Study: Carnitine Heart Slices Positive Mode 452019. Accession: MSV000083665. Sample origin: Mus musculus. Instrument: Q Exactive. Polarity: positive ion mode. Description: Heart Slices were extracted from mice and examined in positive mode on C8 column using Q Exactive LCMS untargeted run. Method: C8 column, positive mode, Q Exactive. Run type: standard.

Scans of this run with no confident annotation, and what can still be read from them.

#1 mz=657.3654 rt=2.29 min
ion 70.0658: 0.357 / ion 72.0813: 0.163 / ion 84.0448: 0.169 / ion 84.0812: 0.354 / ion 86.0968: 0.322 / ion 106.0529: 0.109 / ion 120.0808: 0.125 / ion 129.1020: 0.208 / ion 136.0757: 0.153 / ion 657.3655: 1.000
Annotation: Low-mass fragments fit 136.0757 C8H10NO+, 129.1020 C6H13N2O+, 120.0808 C8H10N+, 86.0968 C5H12N+, 84.0812 C5H10N+, 84.0448 C4H6NO+, 72.0813 C4H10N+. Possible markers: 136.0757 (tyrosine immonium), 120.0808 (phenylalanine immonium), 86.0968 (leucine or isoleucine immonium). No confident formula. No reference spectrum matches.

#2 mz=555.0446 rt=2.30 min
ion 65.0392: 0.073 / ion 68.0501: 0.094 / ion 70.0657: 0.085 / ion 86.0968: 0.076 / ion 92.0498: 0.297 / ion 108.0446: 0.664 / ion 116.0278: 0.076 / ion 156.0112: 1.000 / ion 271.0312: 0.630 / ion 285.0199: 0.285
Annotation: Low-mass fragments fit 108.0446 C6H6NO+, 92.0498 C6H6N+, 86.0968 C5H12N+, 70.0657 C4H8N+, 65.0392 C5H5+. No confident formula. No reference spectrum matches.

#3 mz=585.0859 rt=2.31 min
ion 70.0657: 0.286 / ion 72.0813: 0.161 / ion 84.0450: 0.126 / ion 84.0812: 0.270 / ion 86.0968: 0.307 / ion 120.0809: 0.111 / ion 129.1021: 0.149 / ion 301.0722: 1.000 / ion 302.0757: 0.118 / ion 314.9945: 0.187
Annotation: Low-mass fragments fit 129.1021 C6H13N2O+, 120.0809 C8H10N+, 86.0968 C5H12N+, 84.0812 C5H10N+, 84.0450 C4H6NO+, 72.0813 C4H10N+, 70.0657 C4H8N+. Possible markers: 86.0968 (leucine or isoleucine immonium), 84.0812 (lysine or pipecolate immonium), 70.0657 (proline immonium). No confident formula. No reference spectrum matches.

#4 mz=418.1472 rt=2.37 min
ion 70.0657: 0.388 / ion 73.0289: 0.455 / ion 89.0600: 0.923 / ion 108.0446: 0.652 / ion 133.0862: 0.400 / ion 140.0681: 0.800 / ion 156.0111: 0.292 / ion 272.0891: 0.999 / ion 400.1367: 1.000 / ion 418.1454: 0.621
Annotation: Mass differences fit H2O to 400.1367, C6H10O4 to 272.0891. Tentative formulas, best first: C19H25NNaO8+ (80% of fragment height). If right, neutral C19H25NO8, [M+Na]+. If C19H25NNaO8+: fragments: 400.1367 C19H23NNaO7+, 272.0891 C13H15NNaO4+, 140.0681 C5H11NNaO2+, 133.0862 C6H13O3+, 108.0446 C6H6NO+, 89.0600 C4H9O2+, 73.0289 C3H5O2+, 70.0657 C4H8N+. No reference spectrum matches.

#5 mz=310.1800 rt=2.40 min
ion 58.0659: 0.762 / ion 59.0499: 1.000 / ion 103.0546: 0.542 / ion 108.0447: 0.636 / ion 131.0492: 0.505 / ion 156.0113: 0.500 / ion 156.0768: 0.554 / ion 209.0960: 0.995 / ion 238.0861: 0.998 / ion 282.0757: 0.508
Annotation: Best ion formula, uncertain: C20H24NO2+.
Peak formulas, by exact mass: 58.0659 C3H8N+ | 59.0499 C3H7O+ | 103.0546 C8H7+ | 108.0447 C6H6NO+ | 131.0492 C9H7O+ | 209.0960 C15H13O+ | 238.0861 C15H12NO2+ (loss of C5H12)

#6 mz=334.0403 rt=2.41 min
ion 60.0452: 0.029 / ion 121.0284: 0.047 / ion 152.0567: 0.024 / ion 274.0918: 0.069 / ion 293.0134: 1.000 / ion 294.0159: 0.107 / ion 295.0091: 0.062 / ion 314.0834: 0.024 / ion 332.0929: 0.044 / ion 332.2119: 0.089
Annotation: Tentative formulas, best first: C11H12NO11+ (49% of fragment height). If right, neutral C11H11NO11, [M+H]+. If C11H12NO11+: fragment formulas: 293.0134 C9H9O11+, 121.0284 C7H5O2+. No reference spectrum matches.

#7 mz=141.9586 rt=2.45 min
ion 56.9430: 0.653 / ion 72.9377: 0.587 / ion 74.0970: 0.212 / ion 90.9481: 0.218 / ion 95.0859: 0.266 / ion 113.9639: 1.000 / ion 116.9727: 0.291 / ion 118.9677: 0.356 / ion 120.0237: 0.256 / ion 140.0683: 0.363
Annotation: Probably not a sample metabolite as such: iron adduct ion, FeC3H4NO2+.

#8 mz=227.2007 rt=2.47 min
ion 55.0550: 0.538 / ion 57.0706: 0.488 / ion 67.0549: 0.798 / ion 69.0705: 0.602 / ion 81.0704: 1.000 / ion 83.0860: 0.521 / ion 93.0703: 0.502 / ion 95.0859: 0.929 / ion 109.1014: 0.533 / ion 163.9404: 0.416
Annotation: Low-mass fragments fit 109.1014 C8H13+, 95.0859 C7H11+, 83.0860 C6H11+, 81.0704 C6H9+. No confident formula. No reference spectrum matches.
